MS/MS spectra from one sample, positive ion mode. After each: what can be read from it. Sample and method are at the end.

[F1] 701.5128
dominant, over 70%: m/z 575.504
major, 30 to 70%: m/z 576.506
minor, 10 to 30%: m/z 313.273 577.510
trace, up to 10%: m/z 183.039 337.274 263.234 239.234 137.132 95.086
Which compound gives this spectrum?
Ion formula C39H74O8P+; adduct and structure open. Retention 11.6 min.

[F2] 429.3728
dominant, over 70%: m/z 165.090 [C10H13O2+]
major, 30 to 70%: m/z 167.069
minor, 10 to 30%: m/z 191.105 [C12H15O2+] 151.074 [C9H11O2+] 205.120 [C13H17O2+] 177.090 [C11H13O2+] 429.374 [precursor] 149.094 [C10H13O+] 163.108 166.094
Identity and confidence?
Best ion formula, uncertain: C29H49O2+. Estimated probability 0.58. Retention 10.6 min.
Structure candidates, most likely first: Cc1c(C)c2c(c(C)c1O)C=CC(C)(CCCC(C)CCCC(C)CCCC(C)C)O2 as [M+H]+, p=30%; Tocopherylquinone, CC1=C(C)C(=O)C(CCC(C)(O)CCCC(C)CCCC(C)CCCC(C)C)=C(C)C1=O as [M+H-H2O]+, p=7%; not listed, p=63%

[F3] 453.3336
dominant, over 70%: m/z 187.035 [C9H8NaO3+]
minor, 10 to 30%: m/z 188.039 453.333 [precursor]
trace, up to 10%: m/z 189.040 205.040
Annotation?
Best ion formula, uncertain: C28H46NaO3+. Estimated probability 0.58. Retention 10.6 min.
Structure candidates for C28H46O3 [M+Na]+, most likely first: Cc1c(O)cc2c(c1C=O)OC(C)(CCCC(C)CCCC(C)CCCC(C)C)CC2, p=11%; Cc1cc(O)c(C=O)c2c1OC(C)(CCCC(C)CCCC(C)CCCC(C)C)CC2, p=10%; CC(=O)c1c(O)ccc2c1OC(C)(CCCC(C)CCCC(C)CCCC(C)C)CC2, p=6%; CC(=O)c1cc2c(cc1O)OC(C)(CCCC(C)CCCC(C)CCCC(C)C)CC2, p=4%; not listed, p=69%

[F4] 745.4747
dominant, over 70%: m/z 745.477 [precursor]
minor, 10 to 30%: m/z 148.995 [C2H7NaO4P+] 623.503 467.251 601.518 [C39H69O4+]
trace, up to 10%: m/z 301.210 [C18H30NaO2+] 489.237 [C25H39NaO6P+] 325.212 621.483 [C39H66NaO4+] 170.978
Which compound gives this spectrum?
Likely formula C41H71O8P ([M+Na]+, ion C41H71NaO8P+). A better scan would help confirm this. Estimated probability 0.70. Retention 11.7 min.
Structure candidates for C41H71O8P [M+Na]+, most likely first: CCC=CCC=CCC=CCCCCCCCC(=O)OC(COC(=O)CCCCCCCC=CCC=CCCCCC)COP(=O)(O)OCC, p=26%; not listed, p=74%

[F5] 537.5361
dominant, over 70%: m/z 282.278 [C18H36NO+]
minor, 10 to 30%: m/z 283.282 299.305 [C18H39N2O+] 281.294 [C18H37N2+]
trace, up to 10%: m/z 300.308 537.539 284.285 254.248
Which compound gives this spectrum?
Tentatively N-[2-(hexadecanoylamino)ethyl]hexadecanamide, CCCCCCCCCCCCCCCC(=O)NCCNC(=O)CCCCCCCCCCCCCCC or a related isomer (C34H68N2O2, [M+H]+). Likely class: Fatty Acyls. Estimated probability 0.68. Retention 12.0 min.
Structure candidates for C34H68N2O2 [M+H]+, most likely first: N-[2-(hexadecanoylamino)ethyl]hexadecanamide, CCCCCCCCCCCCCCCC(=O)NCCNC(=O)CCCCCCCCCCCCCCC, p=68%; not listed, p=32%

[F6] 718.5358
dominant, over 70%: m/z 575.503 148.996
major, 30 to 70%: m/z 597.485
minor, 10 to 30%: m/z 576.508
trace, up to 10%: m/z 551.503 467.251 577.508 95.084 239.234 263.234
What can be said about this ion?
Ion formula C39H77NO8P+; adduct and structure open. Retention 10.5 min.

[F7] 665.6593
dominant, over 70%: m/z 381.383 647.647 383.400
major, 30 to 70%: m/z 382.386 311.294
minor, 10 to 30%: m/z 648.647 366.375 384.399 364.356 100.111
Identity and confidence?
Likely formula C42H84N2O3 ([M+H]+, ion C42H85N2O3+). Retention 11.3 min.

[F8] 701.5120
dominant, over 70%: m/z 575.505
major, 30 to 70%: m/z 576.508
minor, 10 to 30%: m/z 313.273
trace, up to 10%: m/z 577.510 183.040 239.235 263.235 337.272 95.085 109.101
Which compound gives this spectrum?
Ion formula C39H74O8P+; adduct and structure open. Retention 10.5 min.

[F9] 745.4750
dominant, over 70%: m/z 745.476
minor, 10 to 30%: m/z 148.996 [C2H7NaO4P+] 467.255 623.500 [C39H68NaO4+] 489.232 [C25H39NaO6P+] 301.210 [C18H30NaO2+]
trace, up to 10%: m/z 601.522 325.211 465.231 [C23H39NaO6P+] 170.976
Which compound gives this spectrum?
Likely formula C41H71O8P ([M+Na]+, ion C41H71NaO8P+). Another ion of the same compound would help confirm this. Estimated probability 0.83. Retention 12.2 min.

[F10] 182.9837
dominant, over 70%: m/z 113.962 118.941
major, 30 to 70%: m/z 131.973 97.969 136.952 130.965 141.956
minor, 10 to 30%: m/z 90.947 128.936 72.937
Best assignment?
Likely inorganic or metal-containing ion. Estimated probability 0.80. Retention 13.4 min.

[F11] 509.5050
dominant, over 70%: m/z 254.247 [C16H32NO+] 282.278 [C18H36NO+]
minor, 10 to 30%: m/z 310.312 226.215 [C14H28NO+] 255.251 299.306 271.272 [C16H35N2O+] 283.279 281.292 [C18H37N2+] 253.263 [C16H33N2+]
Which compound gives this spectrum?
Tentatively N-[2-(tetradecanoylamino)ethyl]hexadecanamide, CCCCCCCCCCCCCCCC(=O)NCCNC(=O)CCCCCCCCCCCCC or a related isomer (C32H64N2O2, [M+H]+). Likely class: Fatty Acyls. Estimated probability 0.50. Retention 11.2 min.
Structure candidates for C32H64N2O2 [M+H]+, most likely first: N-[2-(tetradecanoylamino)ethyl]hexadecanamide, CCCCCCCCCCCCCCCC(=O)NCCNC(=O)CCCCCCCCCCCCC, p=50%; not listed, p=50%

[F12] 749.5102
dominant, over 70%: m/z 148.996 [C2H7NaO4P+] 749.510 [precursor]
major, 30 to 70%: m/z 746.480 623.498 747.487
minor, 10 to 30%: m/z 624.504 601.517 [C39H69O4+] 467.254 [C25H40O6P+] 490.240 602.521
Annotation?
Likely formula C41H75O8P ([M+Na]+, ion C41H75NaO8P+). Likely class: Glycerophospholipids. Estimated probability 0.95. Retention 12.6 min.
Structure candidates for C41H75O8P [M+Na]+, most likely first: CCCCCC=CCC=CCCCCCCCC(=O)OC(COC(=O)CCCCCCCC=CCCCCCCCC)COP(=O)(O)OCC, p=30%; CCC=CCC=CCC=CCCCCCCCCCC(=O)OC(COC(=O)CCCCCCCCCCCCCCC)COP(=O)(O)OCC, p=8%; CCCC=CCC=CCCCCCCCC(=O)OC(COC(=O)CCCCCCCCCC=CCCCCCCCC)COP(=O)(O)OCC, p=4%; not listed, p=58%

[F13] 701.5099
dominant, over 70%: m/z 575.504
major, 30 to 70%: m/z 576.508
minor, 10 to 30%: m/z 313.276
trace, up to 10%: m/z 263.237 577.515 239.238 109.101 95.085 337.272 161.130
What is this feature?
Ion formula C39H74O8P+; adduct and structure open. Retention 13.1 min.

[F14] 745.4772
dominant, over 70%: m/z 745.476 [precursor]
minor, 10 to 30%: m/z 148.995 [C2H7NaO4P+] 623.502 467.256 301.209 [C18H30NaO2+] 601.520
trace, up to 10%: m/z 489.236 [C25H39NaO6P+] 743.688 465.232 [C23H39NaO6P+] 325.213
What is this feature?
Likely formula C41H71O8P ([M+Na]+, ion C41H71NaO8P+). A better scan would help confirm this. Estimated probability 0.76. Retention 12.7 min.
Structure candidates for C41H71O8P [M+Na]+, most likely first: CCC=CCC=CCC=CCCCCCCCC(=O)OC(COC(=O)CCCCCCCC=CCC=CCCCCC)COP(=O)(O)OCC, p=30%; not listed, p=70%

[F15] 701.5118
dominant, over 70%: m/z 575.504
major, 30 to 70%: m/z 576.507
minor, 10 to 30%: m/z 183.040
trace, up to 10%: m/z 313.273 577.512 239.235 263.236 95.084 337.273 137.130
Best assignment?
Ion formula C39H74O8P+; adduct and structure open. Retention 11.0 min.

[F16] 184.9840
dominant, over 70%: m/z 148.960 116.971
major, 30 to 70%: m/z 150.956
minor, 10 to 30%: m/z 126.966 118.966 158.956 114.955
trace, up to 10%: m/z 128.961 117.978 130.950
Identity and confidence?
Likely inorganic or metal-containing ion. Estimated probability 0.80. Retention 13.2 min.

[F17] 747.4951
dominant, over 70%: m/z 195.001 [C3H9NaO6P+]
major, 30 to 70%: m/z 148.997 [C2H7NaO4P+] 747.495 621.484 745.489
minor, 10 to 30%: m/z 575.503 551.504 622.486 599.501 467.257
What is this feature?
Likely formula C41H73O8P ([M+Na]+, ion C41H73NaO8P+). Estimated probability 0.75. Retention 10.2 min.
Structure candidates for C41H73O8P [M+Na]+, most likely first: CCCCCC=CCC=CCCCCCCCC(=O)OCC(COP(=O)(O)OCC)OC(=O)CCCCCCCC=CCC=CCCCCC, p=26%; CCCCCC=CCC=CCC=CCC=CCCCC(=O)OC(COC(=O)CCCCCCCCCCCCCCC)COP(=O)(O)OCC, p=11%; CCCCC=CCC=CCCCCCCCC(=O)OCC(COP(=O)(O)OCC)OC(=O)CCCCCCCC=CCC=CCCCCCC, p=7%; CCCCC=CCCCCCCCC(=O)OCC(COP(=O)(O)OCC)OC(=O)CCCCCCCCC=CCC=CCC=CCCCCC, p=3%; not listed, p=53%

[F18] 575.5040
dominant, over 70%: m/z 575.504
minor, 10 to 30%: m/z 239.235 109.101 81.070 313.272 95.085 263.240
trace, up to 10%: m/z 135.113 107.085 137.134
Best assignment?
Low-mass fragments fit 109.101 C8H13+, 107.085 C8H11+, 95.085 C7H11+, 81.070 C6H9+. Retention 10.6 min.

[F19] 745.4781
dominant, over 70%: m/z 745.477 [precursor]
major, 30 to 70%: m/z 148.995 [C2H7NaO4P+]
minor, 10 to 30%: m/z 601.517 [C39H69O4+] 623.501 195.001 [C3H9NaO6P+] 467.254 [C25H40O6P+] 575.506 599.505
trace, up to 10%: m/z 301.209 489.234 [C25H39NaO6P+]
What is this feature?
Likely formula C41H71O8P ([M+Na]+, ion C41H71NaO8P+). Likely class: Glycerophospholipids. A better scan would help confirm this. Estimated probability 0.88. Retention 10.9 min.
Structure candidates for C41H71O8P [M+Na]+, most likely first: CCC=CCC=CCC=CCCCCCCCC(=O)OC(COC(=O)CCCCCCCC=CCC=CCCCCC)COP(=O)(O)OCC, p=30%; not listed, p=70%

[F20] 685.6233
dominant, over 70%: m/z 386.341 [C26H44NO+]
major, 30 to 70%: m/z 384.325 [C26H42NO+]
minor, 10 to 30%: m/z 387.345 385.331 403.369 401.353 667.613 [C44H79N2O2+]
trace, up to 10%: m/z 668.617 402.355 404.371
Which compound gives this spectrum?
Best ion formula, uncertain: C44H81N2O3+. Estimated probability 0.59. Retention 11.1 min.
Structure candidates for C44H80N2O3 [M+H]+, most likely first: CCCCCCCCCCCCCCCCCC(=O)NCc1cccc(CNC(=O)CCCCCCCCCCC(O)CCCCCC)c1, p=26%; not listed, p=74%

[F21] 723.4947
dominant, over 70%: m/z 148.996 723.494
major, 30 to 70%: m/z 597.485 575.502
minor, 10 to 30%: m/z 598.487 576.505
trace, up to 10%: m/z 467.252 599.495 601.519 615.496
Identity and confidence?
Formula candidates: C39H73NaO8P+, score 0.08. Retention 11.3 min.

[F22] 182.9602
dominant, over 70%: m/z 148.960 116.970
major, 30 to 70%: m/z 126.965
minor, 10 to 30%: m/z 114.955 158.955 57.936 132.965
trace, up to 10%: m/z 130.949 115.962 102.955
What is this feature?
Likely inorganic or metal-containing ion. Estimated probability 0.80. Retention 13.2 min.

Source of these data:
Source given for the study: food metagenome
Mass spectrometer: maXis
Material: food
Extract: ethanol-water
Method: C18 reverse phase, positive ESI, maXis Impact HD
Dataset: GFOP - Food - Plate1-26;28
